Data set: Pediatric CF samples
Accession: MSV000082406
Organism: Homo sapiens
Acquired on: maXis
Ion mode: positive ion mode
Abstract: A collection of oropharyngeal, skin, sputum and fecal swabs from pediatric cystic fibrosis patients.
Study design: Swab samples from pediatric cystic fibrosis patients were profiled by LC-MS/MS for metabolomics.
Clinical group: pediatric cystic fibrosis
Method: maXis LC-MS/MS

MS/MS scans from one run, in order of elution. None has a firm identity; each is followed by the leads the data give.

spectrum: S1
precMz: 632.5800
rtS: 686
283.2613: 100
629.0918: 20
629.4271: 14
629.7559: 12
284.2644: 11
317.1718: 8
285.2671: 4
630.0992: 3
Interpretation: Tentative composition C37H78NO6+. Estimated probability 0.62.
Ranked candidates for C37H74O6 [M+NH4]+: CCCCCCCCCCCCCCCC(=O)OCCOCCOCCOCCOCCCCCCCCCCCCC: 49%; none of these: 51%
Assigned peaks: 283.2613 C18H35O2+

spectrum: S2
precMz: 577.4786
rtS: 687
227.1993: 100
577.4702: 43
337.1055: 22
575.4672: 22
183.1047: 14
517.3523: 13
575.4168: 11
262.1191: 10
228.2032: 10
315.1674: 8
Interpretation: No confident match or formula.

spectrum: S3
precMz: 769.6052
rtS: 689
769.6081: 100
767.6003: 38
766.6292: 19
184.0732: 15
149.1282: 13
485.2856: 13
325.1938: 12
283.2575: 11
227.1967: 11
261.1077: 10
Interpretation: Fragments with one fitting formula: 149.1282 C6H17N2O2+.

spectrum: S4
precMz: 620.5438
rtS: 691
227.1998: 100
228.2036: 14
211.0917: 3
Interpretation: Tentatively CCCCCCCCCCCCCOCCOCCOCCOCCOCCOC(=O)CCCCCCCCCCC or a related isomer (C35H70O7, [M+NH4]+). Estimated probability 0.58.
Ranked candidates for C35H70O7 [M+NH4]+: CCCCCCCCCCCCCOCCOCCOCCOCCOCCOC(=O)CCCCCCCCCCC: 58%; none of these: 42%
Assigned peaks: 227.1998 C14H27O2+

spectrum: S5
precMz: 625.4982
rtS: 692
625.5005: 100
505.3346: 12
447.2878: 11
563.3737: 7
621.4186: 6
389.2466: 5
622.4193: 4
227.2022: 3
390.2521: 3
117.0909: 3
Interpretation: Tentative composition C35H70NaO7+. This ion alone may not settle the call.

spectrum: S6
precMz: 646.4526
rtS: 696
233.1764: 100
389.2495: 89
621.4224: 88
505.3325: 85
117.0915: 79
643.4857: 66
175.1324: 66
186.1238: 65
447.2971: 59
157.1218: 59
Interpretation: Fragments with one fitting formula: 157.1218 C9H17O2+, 117.0915 C6H13O2+.

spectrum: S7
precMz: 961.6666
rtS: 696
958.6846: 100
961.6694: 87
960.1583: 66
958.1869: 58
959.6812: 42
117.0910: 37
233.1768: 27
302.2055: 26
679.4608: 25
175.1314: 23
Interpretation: Fragments with one fitting formula: 117.0910 C6H13O2+.

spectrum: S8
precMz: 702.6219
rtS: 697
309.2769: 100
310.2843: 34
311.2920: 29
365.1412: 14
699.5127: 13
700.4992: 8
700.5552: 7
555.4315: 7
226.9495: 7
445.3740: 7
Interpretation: Tentative composition C41H84NO7+. This ion alone may not settle the call. Estimated probability 0.57.
Assigned peaks: 311.2920 C20H39O2+; 309.2769 C20H37O2+

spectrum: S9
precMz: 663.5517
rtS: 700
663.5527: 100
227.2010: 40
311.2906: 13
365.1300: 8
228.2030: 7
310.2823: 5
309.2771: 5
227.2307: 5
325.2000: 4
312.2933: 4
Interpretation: Tentative composition C41H75O6+. This scan alone may not settle the call. Estimated probability 0.81.
Assigned peaks: 663.5527 precursor; 325.2000 C18H29O5+; 309.2771 C20H37O2+; 227.2010 C14H27O2+

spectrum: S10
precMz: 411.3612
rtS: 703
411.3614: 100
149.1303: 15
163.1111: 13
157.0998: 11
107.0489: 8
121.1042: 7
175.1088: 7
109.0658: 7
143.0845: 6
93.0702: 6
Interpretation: Tentative composition C29H47O+.

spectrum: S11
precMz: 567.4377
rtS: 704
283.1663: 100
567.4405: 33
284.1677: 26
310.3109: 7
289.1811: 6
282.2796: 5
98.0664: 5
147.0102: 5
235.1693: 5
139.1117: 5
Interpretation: Tentative composition C37H59O4+. This scan alone may not settle the call. Some main peaks are unassigned, so the spectrum may be mixed.

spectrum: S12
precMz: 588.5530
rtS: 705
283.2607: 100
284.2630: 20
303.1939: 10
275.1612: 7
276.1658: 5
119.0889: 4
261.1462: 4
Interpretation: Tentative composition C35H74NO5+. This scan alone may not settle the call.

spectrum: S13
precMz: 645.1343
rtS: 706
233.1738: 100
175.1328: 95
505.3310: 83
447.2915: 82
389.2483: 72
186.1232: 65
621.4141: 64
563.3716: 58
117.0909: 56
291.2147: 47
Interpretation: Fragments with one fitting formula: 117.0909 C6H13O2+.

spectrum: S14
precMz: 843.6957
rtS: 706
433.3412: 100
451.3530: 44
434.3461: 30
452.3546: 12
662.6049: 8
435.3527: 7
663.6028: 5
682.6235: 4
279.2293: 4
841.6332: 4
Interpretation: Tentative composition C58H92NaO2+. Estimated probability 0.85.
Assigned peaks: 451.3530 C29H48NaO2+; 433.3412 C29H46NaO+

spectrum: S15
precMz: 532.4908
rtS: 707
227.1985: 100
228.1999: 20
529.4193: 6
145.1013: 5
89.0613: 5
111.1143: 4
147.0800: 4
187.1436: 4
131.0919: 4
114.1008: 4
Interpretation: The ion is C31H66NO5+. This scan alone may not settle the call.
